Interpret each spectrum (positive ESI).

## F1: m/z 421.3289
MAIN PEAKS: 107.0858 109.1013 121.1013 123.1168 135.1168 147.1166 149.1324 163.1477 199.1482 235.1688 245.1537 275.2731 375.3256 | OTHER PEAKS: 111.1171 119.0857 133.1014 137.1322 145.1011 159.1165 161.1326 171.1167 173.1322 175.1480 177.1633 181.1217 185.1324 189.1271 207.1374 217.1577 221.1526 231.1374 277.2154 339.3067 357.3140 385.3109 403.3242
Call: Small ions: 173.1322 C13H17+, 171.1167 C13H15+, 163.1477 C12H19+, 161.1326 C12H17+, 159.1165 C12H15+, 149.1324 C11H17+, 147.1166 C11H15+, 145.1011 C11H13+, 137.1322 C10H17+, 135.1168 C10H15+, 133.1014 C10H13+, 123.1168 C9H15+, 119.0857 C9H11+, 111.1171 C8H15+, 109.1013 C8H13+, 107.0858 C8H11+. No confident formula. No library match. tR 420 s.

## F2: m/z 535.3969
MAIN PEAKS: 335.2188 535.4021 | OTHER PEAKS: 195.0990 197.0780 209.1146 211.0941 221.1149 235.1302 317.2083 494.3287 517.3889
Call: No confident formula. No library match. tR 421 s.

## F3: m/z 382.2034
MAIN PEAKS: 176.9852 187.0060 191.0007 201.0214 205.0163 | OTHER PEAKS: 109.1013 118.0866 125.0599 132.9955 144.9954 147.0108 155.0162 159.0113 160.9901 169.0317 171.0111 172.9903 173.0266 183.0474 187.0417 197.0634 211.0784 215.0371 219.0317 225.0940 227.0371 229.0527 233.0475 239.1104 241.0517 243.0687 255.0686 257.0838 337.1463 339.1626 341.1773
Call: Small ions: 118.0866 C5H12NO2+, 109.1013 C8H13+. No confident formula. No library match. tR 422 s.

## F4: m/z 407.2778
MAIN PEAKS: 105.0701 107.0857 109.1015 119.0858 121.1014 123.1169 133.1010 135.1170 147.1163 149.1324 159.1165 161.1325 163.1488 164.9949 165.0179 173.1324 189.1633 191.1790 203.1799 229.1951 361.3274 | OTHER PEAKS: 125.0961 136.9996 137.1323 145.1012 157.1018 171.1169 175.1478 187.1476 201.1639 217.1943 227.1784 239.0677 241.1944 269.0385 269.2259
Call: Small ions: 173.1324 C13H17+, 171.1169 C13H15+, 161.1325 C12H17+, 159.1165 C12H15+, 157.1018 C12H13+, 149.1324 C11H17+, 147.1163 C11H15+, 145.1012 C11H13+, 137.1323 C10H17+, 135.1170 C10H15+, 133.1010 C10H13+, 125.0961 C8H13O+, 123.1169 C9H15+, 119.0858 C9H11+, 109.1015 C8H13+, 107.0857 C8H11+, 105.0701 C8H9+. No confident formula. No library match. tR 422 s.

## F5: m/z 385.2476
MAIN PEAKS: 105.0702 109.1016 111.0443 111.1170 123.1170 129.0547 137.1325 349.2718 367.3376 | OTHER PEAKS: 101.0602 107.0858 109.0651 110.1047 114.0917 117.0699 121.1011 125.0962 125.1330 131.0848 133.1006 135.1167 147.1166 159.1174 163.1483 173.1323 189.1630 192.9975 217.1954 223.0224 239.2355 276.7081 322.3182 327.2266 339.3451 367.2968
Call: Small ions: 173.1323 C13H17+, 163.1483 C12H19+, 159.1174 C12H15+, 147.1166 C11H15+, 137.1325 C10H17+, 135.1167 C10H15+, 133.1006 C10H13+, 131.0848 C10H11+, 129.0547 C6H9O3+, 125.1330 C9H17+, 125.0962 C8H13O+, 123.1170 C9H15+, 117.0699 C9H9+, 114.0917 C6H12NO+, 111.1170 C8H15+, 111.0443 C6H7O2+, 109.1016 C8H13+, 109.0651 C7H9O+, 107.0858 C8H11+, 105.0702 C8H9+, 101.0602 C5H9O2+. No confident formula. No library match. tR 422 s.

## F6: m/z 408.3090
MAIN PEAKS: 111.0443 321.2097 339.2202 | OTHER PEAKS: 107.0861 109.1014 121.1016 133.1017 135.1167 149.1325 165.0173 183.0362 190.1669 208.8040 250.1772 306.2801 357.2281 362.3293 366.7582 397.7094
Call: Small ions: 149.1325 C11H17+, 111.0443 C6H7O2+, 109.1014 C8H13+. No confident formula. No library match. tR 422 s.

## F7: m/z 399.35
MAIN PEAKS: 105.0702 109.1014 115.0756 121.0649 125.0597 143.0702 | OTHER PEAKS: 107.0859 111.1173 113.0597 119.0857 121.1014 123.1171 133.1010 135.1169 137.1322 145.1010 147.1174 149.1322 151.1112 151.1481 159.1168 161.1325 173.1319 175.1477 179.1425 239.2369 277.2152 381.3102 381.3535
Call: Small ions: 161.1325 C12H17+, 159.1168 C12H15+, 151.1481 C11H19+, 149.1322 C11H17+, 147.1174 C11H15+, 145.1010 C11H13+, 143.0702 C7H11O3+, 137.1322 C10H17+, 135.1169 C10H15+, 133.1010 C10H13+, 125.0597 C7H9O2+, 123.1171 C9H15+, 121.0649 C8H9O+, 115.0756 C6H11O2+, 113.0597 C6H9O2+, 111.1173 C8H15+, 109.1014 C8H13+, 107.0859 C8H11+, 105.0702 C8H9+. No confident formula. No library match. tR 424 s.

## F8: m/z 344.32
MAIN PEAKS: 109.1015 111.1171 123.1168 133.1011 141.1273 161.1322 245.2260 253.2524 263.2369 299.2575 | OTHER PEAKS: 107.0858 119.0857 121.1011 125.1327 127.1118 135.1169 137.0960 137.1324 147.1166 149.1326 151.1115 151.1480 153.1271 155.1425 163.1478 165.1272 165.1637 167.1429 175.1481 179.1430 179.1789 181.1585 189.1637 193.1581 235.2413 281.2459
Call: Small ions: 141.1273 C9H17O+, 137.1324 C10H17+, 137.0960 C9H13O+, 135.1169 C10H15+, 133.1011 C10H13+, 127.1118 C8H15O+, 125.1327 C9H17+, 123.1168 C9H15+, 119.0857 C9H11+, 111.1171 C8H15+, 109.1015 C8H13+, 107.0858 C8H11+. No confident formula. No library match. tR 424 s.

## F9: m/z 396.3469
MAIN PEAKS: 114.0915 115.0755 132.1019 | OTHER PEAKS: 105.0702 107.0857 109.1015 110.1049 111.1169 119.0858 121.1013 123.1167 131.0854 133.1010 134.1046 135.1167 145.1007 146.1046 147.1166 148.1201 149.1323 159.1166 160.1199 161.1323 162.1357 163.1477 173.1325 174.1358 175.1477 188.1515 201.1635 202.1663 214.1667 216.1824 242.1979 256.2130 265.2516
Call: Small ions: 173.1325 C13H17+, 161.1323 C12H17+, 159.1166 C12H15+, 149.1323 C11H17+, 147.1166 C11H15+, 145.1007 C11H13+, 135.1167 C10H15+, 133.1010 C10H13+, 132.1019 C6H14NO2+, 123.1167 C9H15+, 115.0755 C6H11O2+, 114.0915 C6H12NO+, 111.1169 C8H15+, 109.1015 C8H13+, 107.0857 C8H11+, 105.0702 C8H9+. No confident formula. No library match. tR 426 s.

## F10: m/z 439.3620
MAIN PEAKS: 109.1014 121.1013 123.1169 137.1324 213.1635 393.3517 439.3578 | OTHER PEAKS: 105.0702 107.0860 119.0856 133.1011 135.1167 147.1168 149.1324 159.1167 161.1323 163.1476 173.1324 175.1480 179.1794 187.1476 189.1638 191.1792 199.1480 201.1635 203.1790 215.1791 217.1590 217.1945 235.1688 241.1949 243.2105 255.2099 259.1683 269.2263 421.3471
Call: Ion C26H48NO4+, likely [M+NH4]+ of C26H44O4; structure open. The selected precursor is its M+1 isotope peak. tR 426 s.

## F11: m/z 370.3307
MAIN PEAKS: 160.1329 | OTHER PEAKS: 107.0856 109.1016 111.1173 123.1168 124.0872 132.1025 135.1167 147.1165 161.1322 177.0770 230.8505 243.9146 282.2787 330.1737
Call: Small ions: 161.1322 C12H17+, 160.1329 C8H18NO2+, 147.1165 C11H15+, 135.1167 C10H15+, 123.1168 C9H15+, 111.1173 C8H15+, 109.1016 C8H13+, 107.0856 C8H11+. No confident formula. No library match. tR 427 s.

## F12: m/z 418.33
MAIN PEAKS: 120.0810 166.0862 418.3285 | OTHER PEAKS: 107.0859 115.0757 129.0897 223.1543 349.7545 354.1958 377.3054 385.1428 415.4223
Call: Small ions: 120.0810 C8H10N+. Commonly read as 120.0810 (phenylalanine immonium), though other structures fit. No confident formula. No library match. tR 428 s.

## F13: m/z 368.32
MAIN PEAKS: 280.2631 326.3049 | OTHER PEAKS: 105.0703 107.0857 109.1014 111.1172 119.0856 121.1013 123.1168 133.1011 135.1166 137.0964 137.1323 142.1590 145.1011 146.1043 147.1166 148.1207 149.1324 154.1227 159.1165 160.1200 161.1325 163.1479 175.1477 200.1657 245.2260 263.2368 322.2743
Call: Small ions: 161.1325 C12H17+, 159.1165 C12H15+, 154.1227 C9H16NO+, 149.1324 C11H17+, 147.1166 C11H15+, 145.1011 C11H13+, 142.1590 C9H20N+, 135.1166 C10H15+, 133.1011 C10H13+, 123.1168 C9H15+, 109.1014 C8H13+. No confident formula. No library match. tR 431 s.

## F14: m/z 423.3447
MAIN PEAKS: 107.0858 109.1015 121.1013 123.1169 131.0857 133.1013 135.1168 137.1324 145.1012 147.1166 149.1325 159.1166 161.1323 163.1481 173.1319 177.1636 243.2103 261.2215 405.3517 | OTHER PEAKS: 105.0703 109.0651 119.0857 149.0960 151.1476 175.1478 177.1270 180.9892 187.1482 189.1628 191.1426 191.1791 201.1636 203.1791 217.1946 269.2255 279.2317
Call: Small ions: 173.1319 C13H17+, 163.1481 C12H19+, 161.1323 C12H17+, 159.1166 C12H15+, 151.1476 C11H19+, 149.1325 C11H17+, 149.0960 C10H13O+, 147.1166 C11H15+, 145.1012 C11H13+, 137.1324 C10H17+, 135.1168 C10H15+, 133.1013 C10H13+, 131.0857 C10H11+, 123.1169 C9H15+, 119.0857 C9H11+, 109.1015 C8H13+, 109.0651 C7H9O+, 107.0858 C8H11+, 105.0703 C8H9+. No confident formula. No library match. tR 432 s.

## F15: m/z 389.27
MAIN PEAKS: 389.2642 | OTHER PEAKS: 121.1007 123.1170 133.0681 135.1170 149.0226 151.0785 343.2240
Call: Small ions: 135.1170 C10H15+, 123.1170 C9H15+. No confident formula. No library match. tR 433 s.

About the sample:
Listed for the study as a whole: Homo sapiens, Felis catus
Mass spectrometer: qExactive
Sample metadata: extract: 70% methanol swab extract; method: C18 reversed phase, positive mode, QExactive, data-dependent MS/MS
Data set: Fermentation Festival Samples GNPS
